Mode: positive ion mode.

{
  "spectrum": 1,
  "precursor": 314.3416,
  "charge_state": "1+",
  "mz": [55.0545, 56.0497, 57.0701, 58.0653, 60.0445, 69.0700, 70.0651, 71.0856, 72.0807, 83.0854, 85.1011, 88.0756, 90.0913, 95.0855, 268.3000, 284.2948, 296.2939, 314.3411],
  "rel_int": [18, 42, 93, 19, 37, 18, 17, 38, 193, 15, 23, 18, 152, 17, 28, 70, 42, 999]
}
[M]+ of C20H44NO; a weak lead is hexadecyl-(2-hydroxyethyl)-dimethylazanium, CCCCCCCCCCCCCCCC[N+](C)(C)CCO or something close to it. Likely class: Organonitrogen compounds. Estimated probability 0.68. RT = 7.1 min.
Fragment ions: 55.0545 = C4H7+ | 56.0497 = C3H6N+ | 57.0701 = C4H9+ | 58.0653 = C3H8N+ | 60.0445 = C2H6NO+ | 69.0700 = C5H9+ | 70.0651 = C4H8N+ | 71.0856 = C5H11+ | 72.0807 = C4H10N+ | 83.0854 = C6H11+ | 85.1011 = C6H13+ | 88.0756 = C4H10NO+ | 90.0913 = C4H12NO+ | 95.0855 = C7H11+ | 268.3000 = C18H38N+ (loss of C2H6O) | 284.2948 = C18H38NO+ (loss of C2H6) | 314.3411 = C20H44NO+ (precursor)
Ranked candidates for C20H44NO [M]+: 68% hexadecyl-(2-hydroxyethyl)-dimethylazanium, CCCCCCCCCCCCCCCC[N+](C)(C)CCO | 10% diethyl-hexadecyl-hydroxyazanium, CCCCCCCCCCCCCCCC[N+](O)(CC)CC | 22% something else

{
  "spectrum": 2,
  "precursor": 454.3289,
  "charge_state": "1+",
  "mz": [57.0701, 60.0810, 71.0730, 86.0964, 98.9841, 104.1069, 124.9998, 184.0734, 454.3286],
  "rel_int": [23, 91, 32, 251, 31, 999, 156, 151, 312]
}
Probably LPC O-14:0, C22H48NO6P, as [M+H]+. Estimated probability 0.81. RT = 7.2 min.
Fragment ions: 60.0810 = C3H10N+ | 86.0964 = C5H12N+ | 104.1069 = C5H14NO+ | 124.9998 = C2H6O4P+ | 184.0734 = C5H15NO4P+ | 454.3286 = C22H49NO6P+ (precursor)

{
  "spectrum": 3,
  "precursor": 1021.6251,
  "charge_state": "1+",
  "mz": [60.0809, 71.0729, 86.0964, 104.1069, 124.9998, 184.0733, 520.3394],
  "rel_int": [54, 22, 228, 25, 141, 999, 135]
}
Small ions: 86.0964 C5H12N+, 60.0809 C3H10N+. RT = 7.3 min

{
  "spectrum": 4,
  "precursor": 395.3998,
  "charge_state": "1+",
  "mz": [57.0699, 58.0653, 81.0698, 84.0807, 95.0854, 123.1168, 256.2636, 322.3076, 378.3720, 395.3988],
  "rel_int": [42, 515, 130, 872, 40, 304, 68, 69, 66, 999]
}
Likely N-(2,2,6,6-tetramethylpiperidin-4-yl)hexadecanamide, CCCCCCCCCCCCCCCC(=O)NC1CC(C)(C)NC(C)(C)C1 or a close isomer (C25H50N2O, [M+H]+). Estimated probability 0.71. RT = 7.2 min.
Fragment ions: 57.0699 = C4H9+ | 58.0653 = C3H8N+ | 81.0698 = C6H9+ | 84.0807 = C5H10N+ | 95.0854 = C7H11+ | 123.1168 = C9H15+ | 256.2636 = C16H34NO+ | 378.3720 = C25H48NO+ (loss of NH3) | 395.3988 = C25H51N2O+ (precursor)
Ranked candidates for C25H50N2O [M+H]+: 71% N-(2,2,6,6-tetramethylpiperidin-4-yl)hexadecanamide, CCCCCCCCCCCCCCCC(=O)NC1CC(C)(C)NC(C)(C)C1 | 29% something else

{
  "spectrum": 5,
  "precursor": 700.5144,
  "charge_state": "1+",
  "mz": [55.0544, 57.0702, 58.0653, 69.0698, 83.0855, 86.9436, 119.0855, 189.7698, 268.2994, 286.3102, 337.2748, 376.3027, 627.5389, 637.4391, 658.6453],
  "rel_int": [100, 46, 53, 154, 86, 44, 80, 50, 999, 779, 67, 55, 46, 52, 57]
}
Ranked ion formulas (unconfirmed): C42H70NO7+, score 0.75. Top candidate: [M+H]+ of C42H69NO7. Assuming C42H70NO7+: assigned ions: 337.2748 C21H37O3+, 286.3102 C18H40NO+, 268.2994 C18H38N+, 119.0855 C9H11+, 83.0855 C6H11+, 69.0698 C5H9+, 58.0653 C3H8N+, 57.0702 C4H9+, 55.0544 C4H7+. RT = 7.1 min

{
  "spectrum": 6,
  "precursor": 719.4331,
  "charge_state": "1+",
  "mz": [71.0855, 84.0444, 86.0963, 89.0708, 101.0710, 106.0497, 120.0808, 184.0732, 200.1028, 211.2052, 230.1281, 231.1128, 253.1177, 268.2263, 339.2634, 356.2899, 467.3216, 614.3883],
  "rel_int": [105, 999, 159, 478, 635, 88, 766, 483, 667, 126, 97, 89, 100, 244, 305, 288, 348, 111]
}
Small ions: 120.0808 C8H10N+, 106.0497 C3H8NO3+, 101.0710 C4H9N2O+, 89.0708 C3H9N2O+, 86.0963 C5H12N+, 84.0444 C4H6NO+, 71.0855 C5H11+. RT = 7.2 min

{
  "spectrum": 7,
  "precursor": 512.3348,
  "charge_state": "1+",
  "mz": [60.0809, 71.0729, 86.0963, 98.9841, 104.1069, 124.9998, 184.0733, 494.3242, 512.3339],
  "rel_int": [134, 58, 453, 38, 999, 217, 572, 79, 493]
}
A weak lead: LPC 16:0;O, C24H50NO8P, [M+H]+. Estimated probability 0.98. RT = 7.1 min.
Fragment ions: 60.0809 = C3H10N+ | 86.0963 = C5H12N+ | 104.1069 = C5H14NO+ | 124.9998 = C2H6O4P+ | 184.0733 = C5H15NO4P+ | 494.3242 = C24H49NO7P+ (loss of H2O) | 512.3339 = C24H51NO8P+ (precursor)

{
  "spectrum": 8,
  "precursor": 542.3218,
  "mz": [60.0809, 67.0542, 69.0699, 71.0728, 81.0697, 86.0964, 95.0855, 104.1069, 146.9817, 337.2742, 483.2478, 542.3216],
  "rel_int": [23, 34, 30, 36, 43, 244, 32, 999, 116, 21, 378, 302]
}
C26H50NNaO7P+; most likely C26H50NO7P as [M+Na]+. No structure assigned. Likely class: Glycerophospholipids. Estimated probability 0.97. RT = 7.4 min.
Fragment ions: 81.0697 = C6H9+ | 86.0964 = C5H12N+ | 104.1069 = C5H14NO+ | 146.9817 = C2H5NaO4P+ | 483.2478 = C23H41NaO7P+ (loss of C3H9N) | 542.3216 = C26H50NNaO7P+ (precursor)

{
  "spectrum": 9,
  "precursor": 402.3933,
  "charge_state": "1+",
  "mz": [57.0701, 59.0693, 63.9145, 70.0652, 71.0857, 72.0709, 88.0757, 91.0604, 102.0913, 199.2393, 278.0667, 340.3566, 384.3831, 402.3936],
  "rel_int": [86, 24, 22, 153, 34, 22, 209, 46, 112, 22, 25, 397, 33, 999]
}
[M+H]+ of C24H51NO3; a weak lead is 2-[2-(2-hydroxyethoxy)ethyl-octadecylamino]ethanol, CCCCCCCCCCCCCCCCCCN(CCO)CCOCCO or something close to it. Estimated probability 0.63. RT = 7.4 min.
Fragment ions: 57.0701 = C4H9+ | 70.0652 = C4H8N+ | 71.0857 = C5H11+ | 88.0757 = C4H10NO+ | 102.0913 = C5H12NO+ | 340.3566 = C22H46NO+ (loss of C2H6O2) | 384.3831 = C24H50NO2+ (loss of H2O) | 402.3936 = C24H52NO3+ (precursor)
Ranked candidates for C24H51NO3 [M+H]+: 63% 2-[2-(2-hydroxyethoxy)ethyl-octadecylamino]ethanol, CCCCCCCCCCCCCCCCCCN(CCO)CCOCCO | 37% something else

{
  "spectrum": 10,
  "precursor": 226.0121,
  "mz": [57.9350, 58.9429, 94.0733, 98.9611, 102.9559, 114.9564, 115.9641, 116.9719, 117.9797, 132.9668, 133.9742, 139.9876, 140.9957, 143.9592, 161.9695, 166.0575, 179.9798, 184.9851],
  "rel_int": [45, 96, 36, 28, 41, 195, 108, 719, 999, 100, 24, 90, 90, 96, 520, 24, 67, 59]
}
Likely inorganic or metal-containing ion. Estimated probability 0.80. RT = 7.1 min

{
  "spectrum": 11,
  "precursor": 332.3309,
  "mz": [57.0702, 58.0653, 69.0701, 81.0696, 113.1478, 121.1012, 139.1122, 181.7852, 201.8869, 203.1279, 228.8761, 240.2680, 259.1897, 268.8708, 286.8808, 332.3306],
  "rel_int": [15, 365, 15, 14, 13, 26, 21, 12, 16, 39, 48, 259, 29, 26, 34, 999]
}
Likely Benzyl-dimethyl-tetradecylammonium, CCCCCCCCCCCCCC[N+](C)(C)Cc1ccccc1 or a close isomer (C23H42N, [M]+). Estimated probability 0.84. RT = 7.1 min.
Fragment ions: 57.0702 = C4H9+ | 58.0653 = C3H8N+ | 69.0701 = C5H9+ | 121.1012 = C9H13+ | 240.2680 = C16H34N+ (loss of C7H8) | 332.3306 = C23H42N+ (precursor)
Ranked candidates for C23H42N [M]+: 84% Benzyl-dimethyl-tetradecylammonium, CCCCCCCCCCCCCC[N+](C)(C)Cc1ccccc1 | 16% something else

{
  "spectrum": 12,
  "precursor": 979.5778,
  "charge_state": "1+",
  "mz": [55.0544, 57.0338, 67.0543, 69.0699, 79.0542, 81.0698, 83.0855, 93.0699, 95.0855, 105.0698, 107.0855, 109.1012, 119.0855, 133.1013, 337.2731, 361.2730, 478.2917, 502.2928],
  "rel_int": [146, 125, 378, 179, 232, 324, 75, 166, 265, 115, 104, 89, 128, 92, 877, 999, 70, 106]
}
Small ions: 133.1013 C10H13+, 119.0855 C9H11+, 109.1012 C8H13+, 107.0855 C8H11+, 105.0698 C8H9+, 95.0855 C7H11+, 93.0699 C7H9+, 83.0855 C6H11+, 81.0698 C6H9+, 79.0542 C6H7+, 69.0699 C5H9+, 67.0543 C5H7+, 57.0338 C3H5O+, 55.0544 C4H7+. RT = 7.3 min

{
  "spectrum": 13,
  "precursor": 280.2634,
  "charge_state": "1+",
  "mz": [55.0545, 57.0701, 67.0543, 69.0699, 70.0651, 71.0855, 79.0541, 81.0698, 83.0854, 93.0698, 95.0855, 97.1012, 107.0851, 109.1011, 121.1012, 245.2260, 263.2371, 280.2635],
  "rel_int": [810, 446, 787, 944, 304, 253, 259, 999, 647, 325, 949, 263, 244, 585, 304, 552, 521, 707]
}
A weak lead: FA 18:2 amide, C18H33NO, [M+H]+. Estimated probability 0.66. RT = 7.1 min.
Fragment ions: 55.0545 = C4H7+ | 57.0701 = C4H9+ | 67.0543 = C5H7+ | 69.0699 = C5H9+ | 70.0651 = C4H8N+ | 71.0855 = C5H11+ | 79.0541 = C6H7+ | 81.0698 = C6H9+ | 83.0854 = C6H11+ | 93.0698 = C7H9+ | 95.0855 = C7H11+ | 97.1012 = C7H13+ | 107.0851 = C8H11+ | 109.1011 = C8H13+ | 121.1012 = C9H13+ | 245.2260 = C18H29+ (loss of H2O + NH3) | 263.2371 = C18H31O+ (loss of NH3) | 280.2635 = C18H34NO+ (precursor)

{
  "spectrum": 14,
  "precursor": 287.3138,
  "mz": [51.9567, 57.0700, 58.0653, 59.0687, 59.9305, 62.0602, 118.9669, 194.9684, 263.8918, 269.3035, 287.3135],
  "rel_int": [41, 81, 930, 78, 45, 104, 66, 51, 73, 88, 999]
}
Small ions: 62.0602 C2H8NO+, 58.0653 C3H8N+, 57.0700 C4H9+. RT = 7.2 min

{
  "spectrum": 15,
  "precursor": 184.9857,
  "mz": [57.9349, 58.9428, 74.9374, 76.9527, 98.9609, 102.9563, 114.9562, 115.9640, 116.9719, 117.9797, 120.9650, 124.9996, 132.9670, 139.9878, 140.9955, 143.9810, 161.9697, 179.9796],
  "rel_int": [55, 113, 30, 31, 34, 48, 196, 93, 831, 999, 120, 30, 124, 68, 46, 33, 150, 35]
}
Likely inorganic or metal-containing ion. Estimated probability 0.80. RT = 7.4 min

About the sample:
Source: Homo sapiens
Instrument: Q Exactive
This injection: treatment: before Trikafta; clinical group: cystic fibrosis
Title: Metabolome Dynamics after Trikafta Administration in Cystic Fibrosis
